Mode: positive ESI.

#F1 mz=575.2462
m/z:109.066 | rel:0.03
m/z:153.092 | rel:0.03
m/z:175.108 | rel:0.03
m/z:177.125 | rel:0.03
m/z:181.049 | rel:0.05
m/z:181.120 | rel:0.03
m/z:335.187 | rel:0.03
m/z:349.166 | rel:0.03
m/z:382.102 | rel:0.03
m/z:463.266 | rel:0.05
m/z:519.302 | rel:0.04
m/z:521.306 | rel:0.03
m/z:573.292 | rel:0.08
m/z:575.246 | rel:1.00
Tentative composition C28H40NaO11+. tR 5.0 min.
Annotated peaks: m/z 575.246 precursor; m/z 349.166 C19H25O6+; m/z 335.187 C19H27O5+; m/z 181.120 C9H18NaO2+; m/z 181.049 C9H9O4+; m/z 177.125 C10H18NaO+; m/z 175.108 C10H16NaO+; m/z 153.092 C9H13O2+; m/z 109.066 C7H9O+

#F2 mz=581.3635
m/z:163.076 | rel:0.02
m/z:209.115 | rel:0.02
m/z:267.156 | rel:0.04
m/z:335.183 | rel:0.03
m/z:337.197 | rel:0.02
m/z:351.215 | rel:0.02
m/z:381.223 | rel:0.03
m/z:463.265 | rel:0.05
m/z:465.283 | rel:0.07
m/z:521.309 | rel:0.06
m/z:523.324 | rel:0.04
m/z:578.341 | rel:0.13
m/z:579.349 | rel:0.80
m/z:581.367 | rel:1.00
Candidate ion formulas, none certain: C27H53N2O11+ 0.14. tR 5.0 min.

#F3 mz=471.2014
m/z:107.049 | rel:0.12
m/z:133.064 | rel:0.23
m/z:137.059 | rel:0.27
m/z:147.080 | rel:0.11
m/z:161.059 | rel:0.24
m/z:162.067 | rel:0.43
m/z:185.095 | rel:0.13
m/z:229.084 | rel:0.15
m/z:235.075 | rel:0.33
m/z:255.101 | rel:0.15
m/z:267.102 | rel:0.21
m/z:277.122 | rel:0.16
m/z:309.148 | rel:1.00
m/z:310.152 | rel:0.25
Tentative composition C26H31O8+. tR 5.0 min.
Annotated peaks: m/z 309.148 C20H21O3+; m/z 277.122 C19H17O2+; m/z 267.102 C17H15O3+; m/z 255.101 C16H15O3+; m/z 235.075 C16H11O2+; m/z 229.084 C14H13O3+; m/z 185.095 C13H13O+; m/z 162.067 C10H10O2+•; m/z 161.059 C10H9O2+; m/z 147.080 C10H11O+; m/z 137.059 C8H9O2+; m/z 133.064 C9H9O+; m/z 107.049 C7H7O+

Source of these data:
Source: Homo sapiens
Instrument: maXis
Preparation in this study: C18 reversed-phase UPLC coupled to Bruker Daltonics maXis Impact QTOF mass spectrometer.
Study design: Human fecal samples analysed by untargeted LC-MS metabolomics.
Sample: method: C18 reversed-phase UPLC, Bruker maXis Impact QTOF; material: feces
Dataset: ONR - Human- QTOF
Tags: human, fecal
Accession: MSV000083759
